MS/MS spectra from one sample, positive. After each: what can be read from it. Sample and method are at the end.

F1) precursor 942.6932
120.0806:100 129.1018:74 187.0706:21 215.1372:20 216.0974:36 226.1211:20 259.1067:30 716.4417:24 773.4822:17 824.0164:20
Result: No formula scored well. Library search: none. Retention 450 s.

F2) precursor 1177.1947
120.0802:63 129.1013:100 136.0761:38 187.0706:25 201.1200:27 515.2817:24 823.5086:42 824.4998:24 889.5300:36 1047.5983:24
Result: No formula scored well. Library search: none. Retention 451 s.

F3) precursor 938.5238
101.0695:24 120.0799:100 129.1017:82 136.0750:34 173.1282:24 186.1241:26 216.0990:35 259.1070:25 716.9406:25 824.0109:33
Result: Low-mass fragments fit 101.0695 C4H9N2O+. No formula scored well. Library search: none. Retention 453 s.

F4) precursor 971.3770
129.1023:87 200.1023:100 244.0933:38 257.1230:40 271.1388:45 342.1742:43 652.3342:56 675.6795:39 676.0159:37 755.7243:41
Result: No formula scored well. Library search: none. Retention 454 s.

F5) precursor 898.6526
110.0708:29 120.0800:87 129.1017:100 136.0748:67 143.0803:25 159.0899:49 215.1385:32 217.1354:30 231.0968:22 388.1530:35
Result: No formula scored well. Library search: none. Retention 454 s.

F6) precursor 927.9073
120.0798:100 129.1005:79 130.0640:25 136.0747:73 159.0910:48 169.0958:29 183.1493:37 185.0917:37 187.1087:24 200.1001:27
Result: No formula scored well. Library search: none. Retention 455 s.

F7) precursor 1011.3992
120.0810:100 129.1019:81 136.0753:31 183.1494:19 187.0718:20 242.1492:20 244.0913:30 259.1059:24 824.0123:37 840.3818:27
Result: No formula scored well. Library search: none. Retention 458 s.

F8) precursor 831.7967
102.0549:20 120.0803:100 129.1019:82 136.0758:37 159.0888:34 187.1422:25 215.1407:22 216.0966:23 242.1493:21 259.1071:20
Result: Low-mass fragments fit 102.0549 C4H8NO2+. No formula scored well. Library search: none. Retention 465 s.

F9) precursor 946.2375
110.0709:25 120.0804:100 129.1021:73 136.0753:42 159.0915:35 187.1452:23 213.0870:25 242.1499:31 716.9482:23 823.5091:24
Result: No formula scored well. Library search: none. Retention 476 s.

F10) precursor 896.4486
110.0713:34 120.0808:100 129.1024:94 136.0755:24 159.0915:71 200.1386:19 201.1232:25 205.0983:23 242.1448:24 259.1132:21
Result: No formula scored well. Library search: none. Retention 478 s.

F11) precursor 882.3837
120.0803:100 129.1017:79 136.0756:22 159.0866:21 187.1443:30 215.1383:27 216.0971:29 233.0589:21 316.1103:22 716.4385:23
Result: No formula scored well. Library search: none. Retention 480 s.

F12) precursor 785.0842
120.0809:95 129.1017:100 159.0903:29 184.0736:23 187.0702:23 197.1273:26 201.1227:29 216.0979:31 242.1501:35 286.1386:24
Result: No formula scored well. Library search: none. Retention 495 s.

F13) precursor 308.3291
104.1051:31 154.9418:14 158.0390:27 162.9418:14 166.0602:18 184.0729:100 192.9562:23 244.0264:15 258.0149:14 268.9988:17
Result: Low-mass fragments fit 104.1051 C5H14NO+. Commonly read as 104.1051 (choline), though other structures fit. No formula scored well. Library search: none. Retention 522 s.

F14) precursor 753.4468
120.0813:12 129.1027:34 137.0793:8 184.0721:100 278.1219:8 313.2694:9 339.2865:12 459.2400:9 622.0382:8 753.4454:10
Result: No formula scored well. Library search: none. Retention 530 s.

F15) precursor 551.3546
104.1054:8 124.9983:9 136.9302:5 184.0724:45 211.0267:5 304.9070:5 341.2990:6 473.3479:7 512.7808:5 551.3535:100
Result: Tentative composition C27H53NO8P+. The selected precursor is its M+1 isotope peak. Retention 569 s.

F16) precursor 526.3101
155.0113:13 173.0176:17 184.0760:30[C12H10NO+] 186.0134:13 296.9830:13 341.3040:100[C21H41O3+] 341.3463:14 342.3029:27 354.2973:21[C21H40NO3+] 421.2664:21[C21H42O6P+]
Result: Tentatively the lipid LPS 18:0 (C24H48NO9P, [M+H]+). This scan alone may not settle the call. Retention 634 s.

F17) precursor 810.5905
146.9788:11 184.0710:100[C5H15NO4P+] 185.0735:7 603.5226:5 625.5073:6 626.5126:5 749.5028:6 751.5027:5 808.5703:6 810.5881:10[C46H85NO8P+ precursor]
Result: C46H85NO8P+; most likely C46H84NO8P as [M+H]+. No structure assigned. Class: Glycerophospholipids. This scan alone may not settle the call. Retention 656 s.

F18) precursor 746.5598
102.0544:14[C4H8NO2+] 184.0713:100[C5H15NO4P+] 185.0767:23 231.1074:15 558.0113:15 603.5295:19[C39H71O4+] 604.5305:37[C38H70NO4+] 605.5399:78 606.5450:66[C38H72NO4+] 607.5475:14
Result: Tentative composition C41H81NO8P+. Retention 701 s.

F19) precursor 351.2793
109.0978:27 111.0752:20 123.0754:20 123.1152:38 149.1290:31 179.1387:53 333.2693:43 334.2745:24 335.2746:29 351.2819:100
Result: Losses from the precursor: H2O to 333.2693. No formula scored well. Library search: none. Retention 708 s.

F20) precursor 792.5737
184.0735:100 185.0782:26 186.0803:8 265.2554:5 352.2890:6 354.2985:4[C21H40NO3+] 605.5526:51[C39H73O4+] 606.5601:22[C35H77NO4P+] 788.6041:4 789.6123:5
Result: Tentative composition C42H83NO10P+. This scan alone may not settle the call. Retention 748 s.

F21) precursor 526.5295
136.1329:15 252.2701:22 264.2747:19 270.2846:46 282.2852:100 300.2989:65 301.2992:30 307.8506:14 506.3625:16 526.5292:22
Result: No formula scored well. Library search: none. Retention 760 s.

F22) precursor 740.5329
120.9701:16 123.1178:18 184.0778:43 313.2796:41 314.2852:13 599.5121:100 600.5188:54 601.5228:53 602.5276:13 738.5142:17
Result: Losses from the precursor: C2H8NO4P to 599.5121. Low-mass fragments fit 123.1178 C9H15+. No formula scored well. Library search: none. Retention 789 s.

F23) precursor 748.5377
105.0680:14[C8H9+] 184.0750:99[C12H10NO+] 185.0773:16 279.2670:33[C19H35O+] 359.2650:16 385.2794:100 386.2812:62 605.5528:32[C39H73O4+] 606.5667:14 607.5180:12[C38H72O3P+]
Result: Tentative composition C40H79NO9P+. This scan alone may not settle the call. Retention 790 s.

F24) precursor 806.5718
146.9824:13[C4H4O4P+] 184.0743:100[C12H10NO+] 185.0763:7 621.4922:10 622.4892:9 625.5164:3 745.4801:9 746.4938:7 804.5573:10 806.5764:4
Result: C46H81NO8P+; most likely C46H80NO8P as [M+H]+. No structure assigned. Class: Glycerophospholipids. This scan alone may not settle the call. Retention 801 s.

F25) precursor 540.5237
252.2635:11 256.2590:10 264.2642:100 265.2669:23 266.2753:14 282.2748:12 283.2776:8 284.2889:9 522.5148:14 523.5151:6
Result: The ion is C34H68NO3+. The selected precursor is its M+2 isotope peak. Retention 832 s.

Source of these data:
Source: Homo sapiens
MS platform: maXis
This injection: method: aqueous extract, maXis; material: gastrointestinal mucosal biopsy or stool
Title: Human dataset
